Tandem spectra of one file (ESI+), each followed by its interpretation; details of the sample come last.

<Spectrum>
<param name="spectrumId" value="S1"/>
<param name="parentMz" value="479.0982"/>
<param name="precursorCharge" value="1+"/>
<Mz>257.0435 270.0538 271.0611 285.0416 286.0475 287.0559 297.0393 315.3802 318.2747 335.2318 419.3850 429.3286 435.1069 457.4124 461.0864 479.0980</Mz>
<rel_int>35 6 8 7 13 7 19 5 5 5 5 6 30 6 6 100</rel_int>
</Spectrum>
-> Ion C25H19O10+, likely [M+H]+ of C25H18O10; structure open. It comes off at 9.4 min.
Fragment ions: 271.0611 C15H11O5+; 286.0475 C15H10O6+•; 287.0559 C15H11O6+; 297.0393 C16H9O6+; 435.1069 C24H19O8+ loss of CO2; 461.0864 C25H17O9+ loss of H2O; 479.0980 precursor
Ranked candidates for C25H18O10 [M+H]+: COc1cc(C2Oc3cc(O)c4c(=O)cc(-c5ccc(O)cc5)oc4c3OC2C(=O)O)ccc1O (in silico): 12%; COc1cc(C2Oc3cc4oc(-c5ccc(O)cc5)cc(=O)c4c(O)c3OC2C(=O)O)ccc1O (in silico): 9%; other: 79%

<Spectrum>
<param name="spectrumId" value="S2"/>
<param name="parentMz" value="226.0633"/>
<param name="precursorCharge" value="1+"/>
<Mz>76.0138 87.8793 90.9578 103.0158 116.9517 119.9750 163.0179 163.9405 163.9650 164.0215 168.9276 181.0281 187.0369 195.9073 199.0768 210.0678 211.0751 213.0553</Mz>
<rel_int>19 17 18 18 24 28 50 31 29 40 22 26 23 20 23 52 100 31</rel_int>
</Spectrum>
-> Probably not a sample metabolite as such: calcium adduct ion, CaC8H14N2O3+. This scan alone may not settle the call. It comes off at 6.8 min.

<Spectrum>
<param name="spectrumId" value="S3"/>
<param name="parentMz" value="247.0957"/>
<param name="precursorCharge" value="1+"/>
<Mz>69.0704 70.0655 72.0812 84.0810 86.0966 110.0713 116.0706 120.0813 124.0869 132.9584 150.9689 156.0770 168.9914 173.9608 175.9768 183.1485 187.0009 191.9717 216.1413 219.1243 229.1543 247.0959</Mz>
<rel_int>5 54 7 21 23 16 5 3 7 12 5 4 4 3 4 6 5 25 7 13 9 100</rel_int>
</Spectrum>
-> Formula: undetermined. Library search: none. It comes off at 0.6 min.

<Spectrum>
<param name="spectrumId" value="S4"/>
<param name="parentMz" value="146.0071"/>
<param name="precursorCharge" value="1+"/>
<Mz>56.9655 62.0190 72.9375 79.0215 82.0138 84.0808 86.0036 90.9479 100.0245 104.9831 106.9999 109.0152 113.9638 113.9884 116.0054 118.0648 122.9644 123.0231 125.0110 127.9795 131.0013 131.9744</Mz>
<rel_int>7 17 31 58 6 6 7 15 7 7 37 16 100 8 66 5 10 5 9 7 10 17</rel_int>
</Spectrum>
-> Formula: undetermined. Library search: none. It comes off at 0.7 min.

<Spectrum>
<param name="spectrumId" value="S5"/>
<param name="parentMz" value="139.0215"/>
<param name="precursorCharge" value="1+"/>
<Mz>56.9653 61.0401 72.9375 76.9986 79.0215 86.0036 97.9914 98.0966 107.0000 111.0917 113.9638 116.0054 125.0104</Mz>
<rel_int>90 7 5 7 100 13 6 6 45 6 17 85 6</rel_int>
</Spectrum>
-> Formula: undetermined. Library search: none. It comes off at 0.7 min.

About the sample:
Species: Eubacterium hallii
Acquired on: Q Exactive
Preparation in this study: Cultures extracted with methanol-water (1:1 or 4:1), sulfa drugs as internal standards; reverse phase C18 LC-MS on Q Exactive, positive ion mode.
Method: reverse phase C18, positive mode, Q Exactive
Material: bacterial culture
Medium: PBS 1x enriched with chemical compounds
Time: 120 h
Setting: anaerobic
Extract: methanol-water 1:1
Study: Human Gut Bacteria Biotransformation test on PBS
